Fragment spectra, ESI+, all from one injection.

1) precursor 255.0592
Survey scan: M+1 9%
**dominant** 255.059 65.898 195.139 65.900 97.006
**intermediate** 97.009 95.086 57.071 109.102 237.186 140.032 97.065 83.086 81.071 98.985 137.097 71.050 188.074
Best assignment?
No confident match or formula. Retention 34.5 min. CE 27.5.

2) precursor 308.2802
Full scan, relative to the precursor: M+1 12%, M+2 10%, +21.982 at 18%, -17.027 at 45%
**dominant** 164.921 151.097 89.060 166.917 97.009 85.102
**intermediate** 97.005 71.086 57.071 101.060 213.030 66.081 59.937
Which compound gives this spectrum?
Ion C16H38NO4+, likely [M+NH4]+ of C16H34O4; structure open. Much of the strong signal is not assigned to this ion. Retention 34.5 min. CE 27.5.

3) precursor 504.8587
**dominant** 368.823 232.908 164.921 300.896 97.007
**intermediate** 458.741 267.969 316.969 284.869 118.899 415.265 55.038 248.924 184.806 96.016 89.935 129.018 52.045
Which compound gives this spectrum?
Reads as inorganic or metal-containing ion. A better scan would help confirm this. Confidence 0.78. The spectrum may be mixed. Retention 34.5 min. CE 27.5.

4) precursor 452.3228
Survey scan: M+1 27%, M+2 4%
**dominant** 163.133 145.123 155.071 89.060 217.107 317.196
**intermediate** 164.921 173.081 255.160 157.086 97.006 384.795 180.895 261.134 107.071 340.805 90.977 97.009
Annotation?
[M+NH4]+ of C22H42O8; best candidate, uncertain: Bis[2-(2-butoxyethoxy)ethyl] hexandioate, CCCCOCCOCCOC(=O)CCCCC(=O)OCCOCCOCCCC. Confidence 0.69. Retention 34.6 min. CE 27.5.
Peaks: 89.060 C4H9O2+; 107.071 C4H11O3+; 145.123 C8H17O2+; 155.071 C8H11O3+; 157.086 C8H13O3+; 163.133 C8H19O3+; 173.081 C8H13O4+; 217.107 C10H17O5+
Chance of each structure for C22H42O8 [M+NH4]+: Bis[2-(2-butoxyethoxy)ethyl] hexandioate, CCCCOCCOCCOC(=O)CCCCC(=O)OCCOCCOCCCC (0.69); none of these (0.31)

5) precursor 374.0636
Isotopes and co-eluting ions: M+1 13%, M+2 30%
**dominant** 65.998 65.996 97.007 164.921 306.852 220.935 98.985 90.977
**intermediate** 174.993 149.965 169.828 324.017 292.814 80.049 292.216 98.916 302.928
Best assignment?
Reads as inorganic or metal-containing ion. A better scan would help confirm this. Confidence 0.78. Retention 34.6 min. CE 27.5.

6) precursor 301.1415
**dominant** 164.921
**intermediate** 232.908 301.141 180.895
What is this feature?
The ion is C16H22NaO4+. Another ion of the same compound would help confirm this. Much of the strong signal is not assigned to this ion. The spectrum may be mixed. Retention 34.6 min. CE 27.5.

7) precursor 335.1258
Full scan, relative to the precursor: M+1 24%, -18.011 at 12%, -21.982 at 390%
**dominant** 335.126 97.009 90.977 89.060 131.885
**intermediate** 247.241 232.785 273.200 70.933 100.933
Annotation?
The ion is C19H20NaO4+. Another ion of the same compound would help confirm this. Much of the strong signal is not assigned to this ion. Retention 34.6 min. CE 27.5.

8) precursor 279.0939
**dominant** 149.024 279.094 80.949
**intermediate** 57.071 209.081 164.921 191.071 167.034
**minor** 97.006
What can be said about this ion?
Tentative composition C18H16OP+. Much of the strong signal is not assigned to this ion. The spectrum may be mixed. Retention 34.6 min. CE 27.5.

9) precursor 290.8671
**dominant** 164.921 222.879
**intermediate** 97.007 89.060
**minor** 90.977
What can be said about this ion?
Reads as inorganic or metal-containing ion. Confidence 0.80. Retention 34.6 min. CE 27.5.

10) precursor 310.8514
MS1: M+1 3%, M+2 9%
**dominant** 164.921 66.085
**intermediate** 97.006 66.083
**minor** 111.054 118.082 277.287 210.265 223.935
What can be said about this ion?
Reads as inorganic or metal-containing ion. A better scan would help confirm this. Confidence 0.78. Retention 34.6 min. CE 27.5.

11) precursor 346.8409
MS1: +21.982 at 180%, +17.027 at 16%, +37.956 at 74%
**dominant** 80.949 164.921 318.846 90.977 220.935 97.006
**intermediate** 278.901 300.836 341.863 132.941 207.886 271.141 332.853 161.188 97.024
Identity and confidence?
Reads as inorganic or metal-containing ion. Confidence 0.80. Retention 34.6 min. CE 27.5.

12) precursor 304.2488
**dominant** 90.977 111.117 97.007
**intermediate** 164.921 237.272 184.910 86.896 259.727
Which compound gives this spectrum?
Tentative composition C16H34NO4+. A better scan would help confirm this. Much of the strong signal is not assigned to this ion. The spectrum may be mixed. Retention 34.6 min. CE 27.5.

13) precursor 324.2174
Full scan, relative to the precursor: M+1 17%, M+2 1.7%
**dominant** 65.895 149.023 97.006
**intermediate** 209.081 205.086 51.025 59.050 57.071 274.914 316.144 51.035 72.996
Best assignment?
The ion is C18H30NO4+. A better scan would help confirm this. Much of the strong signal is not assigned to this ion. Retention 34.7 min. CE 27.5.

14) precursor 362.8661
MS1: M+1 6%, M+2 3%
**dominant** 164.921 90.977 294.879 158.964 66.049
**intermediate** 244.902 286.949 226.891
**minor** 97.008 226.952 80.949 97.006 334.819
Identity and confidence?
Reads as inorganic or metal-containing ion. Confidence 0.80. Retention 34.7 min. CE 27.5.

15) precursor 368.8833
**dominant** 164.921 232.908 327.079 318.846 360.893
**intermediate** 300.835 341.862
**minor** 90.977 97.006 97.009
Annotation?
Reads as inorganic or metal-containing ion. Confidence 0.80. The spectrum may be mixed. Retention 34.7 min. CE 27.5.

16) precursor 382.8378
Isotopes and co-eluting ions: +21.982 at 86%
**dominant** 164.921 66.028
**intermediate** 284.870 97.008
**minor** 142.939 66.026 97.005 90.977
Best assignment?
Reads as inorganic or metal-containing ion. Confidence 0.80. Retention 34.7 min. CE 27.5.

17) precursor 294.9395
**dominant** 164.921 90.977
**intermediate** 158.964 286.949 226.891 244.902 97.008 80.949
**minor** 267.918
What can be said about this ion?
Reads as inorganic or metal-containing ion. A better scan would help confirm this. Confidence 0.78. The spectrum may be mixed. Retention 34.7 min. CE 27.5.

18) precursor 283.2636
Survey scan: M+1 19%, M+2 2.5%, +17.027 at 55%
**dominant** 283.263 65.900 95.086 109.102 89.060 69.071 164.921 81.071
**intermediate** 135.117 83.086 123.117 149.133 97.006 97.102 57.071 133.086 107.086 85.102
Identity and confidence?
Ion C18H35O2+, likely [M+H]+ of C18H34O2; structure open. Confidence 0.88. Retention 34.7 min. CE 27.5.
Peaks: 57.071 C4H9+; 69.071 C5H9+; 81.071 C6H9+; 83.086 C6H11+; 85.102 C6H13+ (loss of C12H22O2); 95.086 C7H11+ (loss of C11H24O2); 97.102 C7H13+ (loss of C11H22O2); 107.086 C8H11+ (loss of C10H24O2); 109.102 C8H13+ (loss of C10H22O2); 123.117 C9H15+ (loss of C9H20O2); 135.117 C10H15+ (loss of C8H20O2); 149.133 C11H17+ (loss of C7H18O2); 283.263 C18H35O2+ precursor

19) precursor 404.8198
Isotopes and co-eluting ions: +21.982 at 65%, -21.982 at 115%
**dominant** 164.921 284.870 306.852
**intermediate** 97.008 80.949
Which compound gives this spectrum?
Reads as inorganic or metal-containing ion. Confidence 0.80. Retention 34.7 min. CE 27.5.

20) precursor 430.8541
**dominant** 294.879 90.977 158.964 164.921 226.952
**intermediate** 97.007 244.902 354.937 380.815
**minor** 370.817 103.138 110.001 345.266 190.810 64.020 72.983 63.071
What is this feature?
Reads as inorganic or metal-containing ion. Confidence 0.80. The spectrum may be mixed. Retention 34.7 min. CE 27.5.

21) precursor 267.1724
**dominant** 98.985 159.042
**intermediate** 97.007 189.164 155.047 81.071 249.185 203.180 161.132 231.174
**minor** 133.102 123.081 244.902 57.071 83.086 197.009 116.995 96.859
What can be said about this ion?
[M+H]+ of C12H27O4P; probably Tributyl phosphate, CCCCOP(=O)(OCCCC)OCCCC or a near isomer. Class: Organic phosphoric acids and derivatives. Confidence 0.73. The spectrum may be mixed. Retention 34.7 min. CE 27.5.
Peaks: 81.071 C6H9+ (loss of C6H19O4P); 98.985 H4O4P+ (loss of C12H24); 123.081 C8H11O+ (loss of C4H17O3P); 133.102 C10H13+ (loss of C2H15O4P); 155.047 C4H12O4P+ (loss of C8H16); 161.132 C12H17+ (loss of H11O4P)
Chance of each structure for C12H27O4P [M+H]+: Tributyl phosphate, CCCCOP(=O)(OCCCC)OCCCC (0.39); Triisobutyl phosphate, CC(C)COP(=O)(OCC(C)C)OCC(C)C (0.04); none of these (0.57)

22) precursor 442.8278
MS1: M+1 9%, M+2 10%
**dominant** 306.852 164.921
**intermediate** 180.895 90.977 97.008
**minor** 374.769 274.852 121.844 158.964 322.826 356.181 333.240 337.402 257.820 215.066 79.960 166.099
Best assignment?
Reads as inorganic or metal-containing ion. Confidence 0.80. Retention 34.7 min. CE 27.5.

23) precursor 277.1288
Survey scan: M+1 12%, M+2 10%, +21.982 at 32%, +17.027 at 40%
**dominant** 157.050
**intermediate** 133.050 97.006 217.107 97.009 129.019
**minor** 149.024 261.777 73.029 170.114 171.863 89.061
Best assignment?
Likely Triethyl citrate, CCOC(=O)CC(O)(CC(=O)OCC)C(=O)OCC (C12H20O7, [M+H]+). Class: Carboxylic acids and derivatives. Confidence 0.84. Retention 34.7 min. CE 27.5.
Peaks: 73.029 C3H5O2+; 129.019 C5H5O4+ (loss of C7H16O3); 133.050 C5H9O4+ (loss of C7H12O3); 149.024 C8H5O3+ (loss of C4H16O4); 157.050 C7H9O4+ (loss of C5H12O3); 217.107 C10H17O5+ (loss of C2H4O2)
Chance of each structure for C12H20O7 [M+H]+: Triethyl citrate, CCOC(=O)CC(O)(CC(=O)OCC)C(=O)OCC (0.84); none of these (0.16)

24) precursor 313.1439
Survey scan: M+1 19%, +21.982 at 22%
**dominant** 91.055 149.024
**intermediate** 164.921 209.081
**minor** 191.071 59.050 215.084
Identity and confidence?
[M+H]+ of C19H20O4; probably Benzyl butyl phthalate, CCCCOC(=O)c1ccccc1C(=O)OCc1ccccc1 or a near isomer. Class: Benzene and substituted derivatives. Confidence 0.82. Retention 34.7 min. CE 27.5.
Peaks: 91.055 C7H7+; 149.024 C8H5O3+ (loss of C11H16O); 191.071 C11H11O3+ (loss of C8H10O); 209.081 C11H13O4+ (loss of C8H8)
Chance of each structure for C19H20O4 [M+H]+: Benzyl butyl phthalate, CCCCOC(=O)c1ccccc1C(=O)OCc1ccccc1 (0.82); none of these (0.18)

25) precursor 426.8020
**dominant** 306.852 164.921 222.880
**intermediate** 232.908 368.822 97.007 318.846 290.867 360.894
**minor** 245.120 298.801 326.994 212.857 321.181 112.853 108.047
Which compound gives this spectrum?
Reads as inorganic or metal-containing ion. Confidence 0.80. The spectrum may be mixed. Retention 34.8 min. CE 27.5.

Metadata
Organism: Homo sapiens
Instrument: Thermo Q Exactive Orbitrap
Run details: method: ACN phase; reversed phase C18; positive mode; material: Adipocyte spheroids; strain: TERT-hWA; time: day 12; extract: ACN phase; treatment: adipogenic differentiation cocktail
Title: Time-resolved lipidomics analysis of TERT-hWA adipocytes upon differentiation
